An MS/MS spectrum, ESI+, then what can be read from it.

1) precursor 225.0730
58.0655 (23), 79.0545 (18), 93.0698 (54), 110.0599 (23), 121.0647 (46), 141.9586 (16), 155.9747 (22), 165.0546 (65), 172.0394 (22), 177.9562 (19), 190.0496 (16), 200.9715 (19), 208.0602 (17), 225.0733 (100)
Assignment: Likely formula C9H14O5 ([M+Na]+, ion C9H14NaO5+). Another ion of the same compound would help confirm this. (p = 0.73). Observed at 101 s.
Assigned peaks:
m/z 79.0545 C6H7+
m/z 93.0698 C7H9+
m/z 121.0647 C8H9O+
m/z 165.0546 C9H9O3+ (loss of H5NaO2)
m/z 225.0733 C9H14NaO5+ precursor

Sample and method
Source: Mus musculus
MS platform: Q Exactive
Preparation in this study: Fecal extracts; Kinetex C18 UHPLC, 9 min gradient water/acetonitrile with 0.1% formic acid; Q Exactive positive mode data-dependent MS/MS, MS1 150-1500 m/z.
Strain: C57BL/6N
Material: feces
Method: C18 UHPLC, Q Exactive, positive mode
Study: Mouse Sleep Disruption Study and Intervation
Tags: Sleep Disruption
